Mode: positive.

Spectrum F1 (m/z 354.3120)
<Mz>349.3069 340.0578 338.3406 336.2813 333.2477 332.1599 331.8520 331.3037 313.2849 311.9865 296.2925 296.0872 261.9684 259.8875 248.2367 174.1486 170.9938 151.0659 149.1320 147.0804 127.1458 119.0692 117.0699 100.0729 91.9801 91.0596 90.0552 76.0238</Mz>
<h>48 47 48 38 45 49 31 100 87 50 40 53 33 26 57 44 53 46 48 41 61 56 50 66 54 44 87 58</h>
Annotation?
By mass alone: 119.0692 C5H11O3+, 117.0699 C9H9+, 90.0552 C3H8NO2+. RT 448 s.

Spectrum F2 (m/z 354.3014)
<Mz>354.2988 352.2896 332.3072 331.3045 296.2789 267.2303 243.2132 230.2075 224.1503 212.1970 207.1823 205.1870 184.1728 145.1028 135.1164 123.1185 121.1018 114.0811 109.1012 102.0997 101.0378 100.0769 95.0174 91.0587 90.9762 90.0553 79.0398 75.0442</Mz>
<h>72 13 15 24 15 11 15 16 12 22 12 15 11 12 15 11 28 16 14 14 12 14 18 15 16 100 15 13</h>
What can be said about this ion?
Ion formula probably C21H40NO3+. RT 456 s.

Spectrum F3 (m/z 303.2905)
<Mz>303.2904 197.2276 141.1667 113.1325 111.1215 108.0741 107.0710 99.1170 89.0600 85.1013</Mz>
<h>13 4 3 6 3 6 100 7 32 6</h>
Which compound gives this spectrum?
Tentatively 2-(2-tetradecoxyethoxy)ethanol, CCCCCCCCCCCCCCOCCOCCO or a related isomer (C18H38O3, [M+H]+). RT 461 s.
Chance of each structure for C18H38O3 [M+H]+: 2-(2-tetradecoxyethoxy)ethanol, CCCCCCCCCCCCCCOCCOCCO, p=0.53; other, p=0.47
Peaks: 85.1013 C6H13+; 99.1170 C7H15+; 107.0710 C4H11O3+; 113.1325 C8H17+; 303.2904 C18H39O3+ precursor

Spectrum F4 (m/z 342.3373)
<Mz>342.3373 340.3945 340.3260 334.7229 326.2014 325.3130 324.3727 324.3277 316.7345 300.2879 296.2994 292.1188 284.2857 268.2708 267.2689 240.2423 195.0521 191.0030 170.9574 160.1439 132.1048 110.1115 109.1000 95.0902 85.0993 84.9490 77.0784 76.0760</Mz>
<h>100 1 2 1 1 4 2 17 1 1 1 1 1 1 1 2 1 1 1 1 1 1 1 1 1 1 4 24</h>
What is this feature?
C21H44NO2+; most likely C21H43NO2 as [M+H]+. No structure assigned. RT 471 s.
Chance of each structure for C21H43NO2 [M+H]+: N-(2-hydroxypropyl)octadecanamide, CCCCCCCCCCCCCCCCCC(=O)NCC(C)O, p=0.11; other, p=0.89
Peaks: 76.0760 C3H10NO+; 109.1000 C8H13+; 267.2689 C18H35O+ (loss of C3H9NO); 300.2879 C18H38NO2+ (loss of C3H6); 324.3277 C21H42NO+ (loss of H2O); 342.3373 C21H44NO2+ precursor

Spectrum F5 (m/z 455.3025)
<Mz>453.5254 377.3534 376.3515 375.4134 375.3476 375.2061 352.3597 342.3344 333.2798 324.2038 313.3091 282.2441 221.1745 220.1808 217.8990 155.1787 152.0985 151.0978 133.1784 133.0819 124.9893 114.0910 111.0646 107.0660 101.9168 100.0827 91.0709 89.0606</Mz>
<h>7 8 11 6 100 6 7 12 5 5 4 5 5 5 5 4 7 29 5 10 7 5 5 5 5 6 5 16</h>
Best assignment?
C22H47O7S+; most likely C22H46O7S as [M+H]+. No structure assigned. This scan alone may not settle the call. RT 474 s.
Chance of each structure for C22H46O7S [M+H]+: 2-[2-(2-hexadecoxyethoxy)ethoxy]ethyl hydrogen sulfate, CCCCCCCCCCCCCCCCOCCOCCOCCOS(=O)(=O)O, p=0.42; other, p=0.58
Peaks: 89.0606 C4H9O2+; 124.9893 C2H5O4S+; 151.0978 C6H15O4+; 155.1787 C11H23+; 221.1745 C11H25O4+; 313.3091 C20H41O2+; 333.2798 C19H41O2S+; 375.3476 C22H47O4+ (loss of SO3)

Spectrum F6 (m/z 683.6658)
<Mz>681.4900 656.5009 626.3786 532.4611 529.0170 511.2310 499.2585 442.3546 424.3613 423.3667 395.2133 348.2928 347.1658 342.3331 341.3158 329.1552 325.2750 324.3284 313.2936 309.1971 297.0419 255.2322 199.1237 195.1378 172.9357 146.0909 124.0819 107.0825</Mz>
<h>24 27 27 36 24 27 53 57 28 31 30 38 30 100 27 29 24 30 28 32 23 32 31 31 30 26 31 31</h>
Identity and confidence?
Ion formula probably C42H87N2O4+. Another ion of the same compound would help confirm this. Some main peaks are unassigned, so the spectrum may be mixed. RT 476 s.

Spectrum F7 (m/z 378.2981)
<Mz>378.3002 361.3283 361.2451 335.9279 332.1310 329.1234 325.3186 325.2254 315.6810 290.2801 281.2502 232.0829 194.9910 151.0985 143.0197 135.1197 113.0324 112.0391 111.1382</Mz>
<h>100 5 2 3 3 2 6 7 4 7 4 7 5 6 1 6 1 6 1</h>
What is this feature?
The ion is C21H41NNaO3+. Another ion of the same compound would help confirm this. RT 479 s.

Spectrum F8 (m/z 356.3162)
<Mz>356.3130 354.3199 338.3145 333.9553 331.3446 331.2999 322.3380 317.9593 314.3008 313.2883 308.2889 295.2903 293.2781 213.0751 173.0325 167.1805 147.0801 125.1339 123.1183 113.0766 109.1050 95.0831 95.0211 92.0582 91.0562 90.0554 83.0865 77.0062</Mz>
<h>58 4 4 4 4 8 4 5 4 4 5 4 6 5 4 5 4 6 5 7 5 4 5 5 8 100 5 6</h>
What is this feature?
Tentatively N-Stearoyl alanine, CCCCCCCCCCCCCCCCCC(=O)NC(C)C(=O)O or a related isomer (C21H41NO3, [M+H]+). RT 482 s.
Chance of each structure for C21H41NO3 [M+H]+: N-Stearoyl alanine, CCCCCCCCCCCCCCCCCC(=O)NC(C)C(=O)O, p=0.21; 2-[methyl(octadecanoyl)amino]acetic acid, CCCCCCCCCCCCCCCCCC(=O)N(C)CC(=O)O, p=0.06; other, p=0.73
Peaks: 83.0865 C6H11+; 90.0554 C3H8NO2+; 147.0801 C10H11O+; 167.1805 C12H23+; 356.3130 C21H42NO3+ precursor

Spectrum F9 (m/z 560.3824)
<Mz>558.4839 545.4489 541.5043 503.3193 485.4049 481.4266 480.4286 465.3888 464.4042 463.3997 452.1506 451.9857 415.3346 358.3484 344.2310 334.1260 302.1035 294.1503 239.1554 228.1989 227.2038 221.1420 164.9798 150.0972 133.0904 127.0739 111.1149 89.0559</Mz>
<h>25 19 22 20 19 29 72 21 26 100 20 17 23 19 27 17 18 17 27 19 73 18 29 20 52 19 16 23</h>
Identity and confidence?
Ion formula probably C29H54NO9+. The call may need more than this one scan. Some main peaks are unassigned, so the spectrum may be mixed. RT 483 s.

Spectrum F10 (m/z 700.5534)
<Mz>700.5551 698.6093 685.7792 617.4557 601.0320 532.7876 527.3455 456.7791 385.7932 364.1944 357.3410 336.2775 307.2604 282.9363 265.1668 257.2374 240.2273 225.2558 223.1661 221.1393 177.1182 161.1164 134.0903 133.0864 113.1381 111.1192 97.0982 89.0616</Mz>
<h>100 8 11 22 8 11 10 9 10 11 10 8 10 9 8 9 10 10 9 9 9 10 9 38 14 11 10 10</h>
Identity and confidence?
Ion formula probably C36H78NO11+. This scan alone may not settle the call. RT 491 s.

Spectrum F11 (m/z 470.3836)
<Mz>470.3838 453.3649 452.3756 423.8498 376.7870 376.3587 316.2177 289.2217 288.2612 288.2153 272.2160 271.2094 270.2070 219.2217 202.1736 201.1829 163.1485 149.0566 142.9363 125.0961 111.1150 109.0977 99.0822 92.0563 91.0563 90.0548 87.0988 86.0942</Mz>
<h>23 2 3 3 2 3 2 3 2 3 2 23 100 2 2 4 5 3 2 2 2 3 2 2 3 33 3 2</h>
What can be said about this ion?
C27H52NO5+; most likely C27H51NO5 as [M+H]+. No structure assigned. Class: Carboxylic acids and derivatives. RT 492 s.
Peaks: 90.0548 C3H8NO2+; 163.1485 C12H19+; 201.1829 C12H25O2+; 270.2070 C15H28NO3+; 470.3838 C27H52NO5+ precursor

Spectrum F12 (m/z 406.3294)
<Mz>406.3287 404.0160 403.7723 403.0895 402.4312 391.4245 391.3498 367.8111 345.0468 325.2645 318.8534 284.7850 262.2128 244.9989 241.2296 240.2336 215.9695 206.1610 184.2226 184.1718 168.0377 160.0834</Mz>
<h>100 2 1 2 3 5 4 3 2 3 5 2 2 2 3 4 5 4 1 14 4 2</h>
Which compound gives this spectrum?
Ion formula probably C23H45NNaO3+. Another ion of the same compound would help confirm this. RT 492 s.

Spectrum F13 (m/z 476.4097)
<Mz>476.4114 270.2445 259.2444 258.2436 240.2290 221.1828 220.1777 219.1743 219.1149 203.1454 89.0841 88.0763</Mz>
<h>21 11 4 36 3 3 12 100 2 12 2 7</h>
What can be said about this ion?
Ion formula probably C30H54NO3+. RT 494 s.
Peaks: 88.0763 C4H10NO+; 219.1743 C15H23O+; 258.2436 C15H32NO2+; 270.2445 C16H32NO2+; 476.4114 C30H54NO3+ precursor

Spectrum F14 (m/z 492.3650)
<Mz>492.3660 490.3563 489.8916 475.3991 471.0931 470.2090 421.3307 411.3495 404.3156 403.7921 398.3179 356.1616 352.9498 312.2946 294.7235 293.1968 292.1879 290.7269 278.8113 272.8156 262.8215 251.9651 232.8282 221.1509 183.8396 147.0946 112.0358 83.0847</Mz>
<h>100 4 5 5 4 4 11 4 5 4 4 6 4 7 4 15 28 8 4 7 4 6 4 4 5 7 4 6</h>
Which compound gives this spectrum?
The ion is C27H51NNaO5+. Another ion of the same compound would help confirm this. RT 496 s.

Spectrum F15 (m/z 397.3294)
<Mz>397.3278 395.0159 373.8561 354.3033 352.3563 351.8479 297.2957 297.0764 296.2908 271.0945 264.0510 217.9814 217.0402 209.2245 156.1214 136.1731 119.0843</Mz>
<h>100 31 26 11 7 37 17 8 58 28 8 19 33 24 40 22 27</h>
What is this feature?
The ion is C22H46NaO4+. Another ion of the same compound would help confirm this. RT 504 s.

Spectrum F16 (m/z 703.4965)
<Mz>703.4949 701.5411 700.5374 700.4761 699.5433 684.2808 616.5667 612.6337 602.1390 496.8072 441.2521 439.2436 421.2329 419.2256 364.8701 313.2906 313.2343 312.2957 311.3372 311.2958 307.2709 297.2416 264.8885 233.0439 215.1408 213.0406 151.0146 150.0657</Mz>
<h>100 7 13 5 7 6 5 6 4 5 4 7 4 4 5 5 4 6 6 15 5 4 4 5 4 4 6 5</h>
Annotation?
Ion formula probably C36H72NaO11+. Another ion of the same compound would help confirm this. RT 506 s.

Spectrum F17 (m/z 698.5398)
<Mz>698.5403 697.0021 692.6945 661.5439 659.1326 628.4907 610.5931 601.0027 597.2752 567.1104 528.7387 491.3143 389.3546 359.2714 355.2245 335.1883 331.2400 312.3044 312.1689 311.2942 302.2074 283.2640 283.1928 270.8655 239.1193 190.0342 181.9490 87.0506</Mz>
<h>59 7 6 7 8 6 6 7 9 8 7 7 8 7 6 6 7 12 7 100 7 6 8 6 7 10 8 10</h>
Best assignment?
C36H76NO11+; most likely C36H72O11 as [M+NH4]+. No structure assigned. RT 507 s.
Chance of each structure for C36H72O11 [M+NH4]+: CCCCCCCCCCCCCCCCCC(=O)OCCOCCOCCOCCOCCOCCOCCOCCOCCO, p=0.46; other, p=0.54
Peaks: 190.0342 C6H8NO6+; 283.2640 C18H35O2+; 311.2942 C20H39O2+; 331.2400 C25H31+; 355.2245 C23H31O3+; 359.2714 C27H35+; 698.5403 C36H76NO11+ precursor

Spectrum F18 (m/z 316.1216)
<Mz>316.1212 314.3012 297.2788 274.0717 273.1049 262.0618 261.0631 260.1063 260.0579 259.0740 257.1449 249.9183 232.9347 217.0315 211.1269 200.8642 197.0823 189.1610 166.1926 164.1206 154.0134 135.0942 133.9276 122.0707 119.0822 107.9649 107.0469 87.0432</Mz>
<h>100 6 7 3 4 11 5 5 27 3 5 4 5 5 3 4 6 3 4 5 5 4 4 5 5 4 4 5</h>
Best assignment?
Tentatively Bumetrizole, Cc1cc(-n2nc3ccc(Cl)cc3n2)c(O)c(C(C)(C)C)c1 (C17H18ClN3O, [M+H]+). RT 508 s.

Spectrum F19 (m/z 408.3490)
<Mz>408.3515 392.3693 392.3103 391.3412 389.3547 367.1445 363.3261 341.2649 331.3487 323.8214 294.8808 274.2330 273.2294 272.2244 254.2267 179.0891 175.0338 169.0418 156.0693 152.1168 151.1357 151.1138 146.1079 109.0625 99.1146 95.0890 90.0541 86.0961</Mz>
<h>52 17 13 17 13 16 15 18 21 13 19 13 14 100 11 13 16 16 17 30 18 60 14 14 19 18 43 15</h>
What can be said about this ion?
Mass differences fit CH3NO to 363.3261. By mass alone: 90.0541 C3H8NO2+, 86.0961 C5H12N+. Possible markers: 86.0961 (leucine or isoleucine immonium). RT 509 s.

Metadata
Study organism: Homo sapiens
Acquired on: maXis
Study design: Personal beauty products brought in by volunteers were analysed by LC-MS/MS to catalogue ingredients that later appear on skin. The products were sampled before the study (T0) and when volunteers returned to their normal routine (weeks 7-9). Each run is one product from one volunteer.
Preparation in this study: Products extracted in 50:50 ethanol/water, dried, resuspended with internal standards (fluconazole, amitriptyline); UPLC C18 column, maXis Q-TOF, positive ESI, data-dependent MS/MS, m/z 80-2000.
Material: personal beauty product
Method: UPLC-Q-TOF maXis positive mode
Study: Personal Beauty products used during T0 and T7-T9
